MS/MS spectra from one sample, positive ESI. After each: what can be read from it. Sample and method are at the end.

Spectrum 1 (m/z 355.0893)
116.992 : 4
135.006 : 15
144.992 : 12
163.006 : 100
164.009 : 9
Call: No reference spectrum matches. Ranked ion formulas (unconfirmed): C16H14F3N2O4+, score 0.08. RT 35 s.

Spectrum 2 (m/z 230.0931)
154.030 : 2
172.044 : 7
200.043 : 31
201.046 : 4
214.059 : 4
215.068 : 100 (C11H9N3O2+•)
216.071 : 13
230.093 : 62 (C12H12N3O2+ (precursor))
Call: Ion formula probably C12H12N3O2+. Confidence 0.66. RT 50 s.

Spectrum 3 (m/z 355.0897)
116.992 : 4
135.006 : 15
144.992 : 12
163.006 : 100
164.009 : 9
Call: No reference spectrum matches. Ranked ion formulas (unconfirmed): C16H14F3N2O4+, score 0.14. RT 110 s.

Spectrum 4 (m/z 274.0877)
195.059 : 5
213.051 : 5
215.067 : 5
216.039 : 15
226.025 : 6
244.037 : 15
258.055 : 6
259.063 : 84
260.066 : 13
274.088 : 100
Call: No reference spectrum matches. No formula scored well. RT 44 s.

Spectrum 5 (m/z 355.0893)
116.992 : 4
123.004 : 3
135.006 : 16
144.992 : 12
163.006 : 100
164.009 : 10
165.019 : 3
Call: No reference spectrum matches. Ranked ion formulas (unconfirmed): C16H14F3N2O4+, score 0.08. RT 74 s.

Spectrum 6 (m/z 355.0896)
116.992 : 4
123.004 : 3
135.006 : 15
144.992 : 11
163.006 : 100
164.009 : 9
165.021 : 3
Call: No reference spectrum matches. Ranked ion formulas (unconfirmed): C16H14F3N2O4+, score 0.09. RT 70 s.

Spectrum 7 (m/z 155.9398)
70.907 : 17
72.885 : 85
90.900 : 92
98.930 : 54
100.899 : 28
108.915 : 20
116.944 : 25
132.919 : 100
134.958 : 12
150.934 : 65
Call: Reads as inorganic or metal-containing ion. Confidence 0.80. RT 1 s.

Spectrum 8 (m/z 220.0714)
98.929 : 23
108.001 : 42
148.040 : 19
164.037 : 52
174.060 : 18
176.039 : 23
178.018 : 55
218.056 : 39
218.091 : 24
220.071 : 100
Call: Ion formula probably C10H10N3O3+. A better scan would help confirm this. Much of the strong signal is not assigned to this ion. RT 54 s.

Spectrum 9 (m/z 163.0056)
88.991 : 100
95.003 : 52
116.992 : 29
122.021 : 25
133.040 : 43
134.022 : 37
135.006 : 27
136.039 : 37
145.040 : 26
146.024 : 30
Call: Reads as calcium adduct ion (CaC2H8N4Cl+). Confidence 0.50. RT 71 s.

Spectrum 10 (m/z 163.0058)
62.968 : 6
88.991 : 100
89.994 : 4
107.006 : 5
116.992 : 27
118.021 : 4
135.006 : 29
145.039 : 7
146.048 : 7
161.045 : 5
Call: Reads as metal adduct ion. Confidence 0.52. RT 106 s.

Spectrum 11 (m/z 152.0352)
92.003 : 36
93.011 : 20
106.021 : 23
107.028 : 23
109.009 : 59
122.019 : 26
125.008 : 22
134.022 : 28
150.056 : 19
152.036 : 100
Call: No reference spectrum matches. No formula scored well. RT 21 s.

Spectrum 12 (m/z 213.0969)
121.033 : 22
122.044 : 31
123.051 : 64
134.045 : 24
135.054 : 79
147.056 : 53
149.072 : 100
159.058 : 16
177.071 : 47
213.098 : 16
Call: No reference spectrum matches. No formula scored well. RT 64 s.

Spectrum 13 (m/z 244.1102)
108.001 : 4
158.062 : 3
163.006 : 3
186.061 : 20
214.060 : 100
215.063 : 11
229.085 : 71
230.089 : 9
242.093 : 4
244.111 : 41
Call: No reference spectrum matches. Ranked ion formulas (unconfirmed): C13H14N3O2+, score 0.15. RT 120 s.

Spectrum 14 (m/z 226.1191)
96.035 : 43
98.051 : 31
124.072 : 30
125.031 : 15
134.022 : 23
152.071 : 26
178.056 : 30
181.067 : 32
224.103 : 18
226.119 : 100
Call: Ion formula probably C10H16N3O3+. Much of the strong signal is not assigned to this ion. RT 34 s.

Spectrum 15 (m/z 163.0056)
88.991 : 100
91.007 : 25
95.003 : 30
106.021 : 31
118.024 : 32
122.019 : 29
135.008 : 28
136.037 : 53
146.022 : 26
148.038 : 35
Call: Reads as metal adduct ion. Confidence 0.54. RT 74 s.

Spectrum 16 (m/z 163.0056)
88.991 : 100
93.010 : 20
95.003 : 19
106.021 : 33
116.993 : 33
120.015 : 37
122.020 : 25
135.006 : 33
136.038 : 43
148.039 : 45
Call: Reads as metal adduct ion. Confidence 0.54. RT 76 s.

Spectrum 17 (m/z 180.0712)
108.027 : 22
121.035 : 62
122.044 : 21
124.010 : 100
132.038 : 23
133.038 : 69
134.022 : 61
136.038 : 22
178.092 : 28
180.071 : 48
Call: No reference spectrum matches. No formula scored well. RT 64 s.

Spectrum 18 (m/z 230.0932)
154.029 : 3
172.044 : 6
200.043 : 34
201.046 : 4
214.060 : 3
215.068 : 100 (C11H9N3O2+•)
216.071 : 11
230.093 : 62 (C12H12N3O2+ (precursor))
Call: Ion formula probably C12H12N3O2+. Confidence 0.66. RT 52 s.

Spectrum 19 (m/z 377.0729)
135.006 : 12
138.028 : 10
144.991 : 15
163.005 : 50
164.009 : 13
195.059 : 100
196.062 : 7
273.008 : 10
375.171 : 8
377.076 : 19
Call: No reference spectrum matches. No formula scored well. RT 123 s.

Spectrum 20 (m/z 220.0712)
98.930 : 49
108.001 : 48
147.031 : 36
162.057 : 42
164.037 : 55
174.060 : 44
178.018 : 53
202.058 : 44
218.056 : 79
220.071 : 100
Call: Ion C10H10N3O3+, likely [M+H]+ of C10H9N3O3; structure open. Much of the strong signal is not assigned to this ion. RT 63 s.

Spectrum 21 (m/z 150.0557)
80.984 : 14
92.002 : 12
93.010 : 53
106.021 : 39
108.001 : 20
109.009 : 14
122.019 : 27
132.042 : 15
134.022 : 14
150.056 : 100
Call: Ion formula probably C8H8NO2+. This spectrum alone may not be enough to confirm it. Much of the strong signal is not assigned to this ion. RT 35 s.

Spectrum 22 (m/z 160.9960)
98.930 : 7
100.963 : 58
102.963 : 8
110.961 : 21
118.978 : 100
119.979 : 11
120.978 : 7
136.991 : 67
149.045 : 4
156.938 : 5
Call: Reads as inorganic or metal-containing ion. Confidence 0.80. RT 12 s.

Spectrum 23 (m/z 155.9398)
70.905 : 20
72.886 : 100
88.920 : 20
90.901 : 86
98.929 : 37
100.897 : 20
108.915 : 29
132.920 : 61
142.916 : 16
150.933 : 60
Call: Reads as inorganic or metal-containing ion. Confidence 0.80. RT 5 s.

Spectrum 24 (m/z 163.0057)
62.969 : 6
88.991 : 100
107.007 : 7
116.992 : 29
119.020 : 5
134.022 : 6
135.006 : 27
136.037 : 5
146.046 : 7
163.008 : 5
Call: Reads as metal adduct ion. Confidence 0.52. RT 100 s.

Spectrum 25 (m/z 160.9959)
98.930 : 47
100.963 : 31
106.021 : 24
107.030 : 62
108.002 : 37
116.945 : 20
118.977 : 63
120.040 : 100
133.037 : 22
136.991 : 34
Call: Reads as inorganic or metal-containing ion. A better scan would help confirm this. Confidence 0.67. RT 23 s.

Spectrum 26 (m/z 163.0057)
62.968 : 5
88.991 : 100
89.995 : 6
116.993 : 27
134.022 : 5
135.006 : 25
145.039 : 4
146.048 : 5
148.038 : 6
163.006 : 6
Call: Reads as metal adduct ion. Confidence 0.52. RT 102 s.

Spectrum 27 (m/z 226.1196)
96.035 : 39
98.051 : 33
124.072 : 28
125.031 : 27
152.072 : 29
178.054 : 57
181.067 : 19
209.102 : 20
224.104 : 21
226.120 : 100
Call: Ion formula probably C10H16N3O3+. Much of the strong signal is not assigned to this ion. RT 30 s.

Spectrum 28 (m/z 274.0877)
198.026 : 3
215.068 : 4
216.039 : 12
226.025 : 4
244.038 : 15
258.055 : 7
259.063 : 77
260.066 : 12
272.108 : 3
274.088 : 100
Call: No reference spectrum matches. Ranked ion formulas (unconfirmed): C18H12NO2+, score 0.71. Top candidate: [M+H]+ of C18H11NO2. RT 41 s.

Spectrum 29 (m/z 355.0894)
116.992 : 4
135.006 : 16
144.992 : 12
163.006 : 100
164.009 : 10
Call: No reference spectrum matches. Ranked ion formulas (unconfirmed): C16H14F3N2O4+, score 0.09. RT 111 s.

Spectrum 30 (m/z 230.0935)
154.031 : 3
172.044 : 7
200.043 : 35
201.045 : 3
214.060 : 3
215.068 : 100 (C11H9N3O2+•)
216.071 : 12
230.094 : 60 (C12H12N3O2+ (precursor))
Call: Ion formula probably C12H12N3O2+. Confidence 0.66. RT 46 s.

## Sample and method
Species: Paenibacillus peoriae
MS platform: impact HD
Sample metadata: time: day 1; extract: 50% methanol in water; material: ground coffee culture extract
Project: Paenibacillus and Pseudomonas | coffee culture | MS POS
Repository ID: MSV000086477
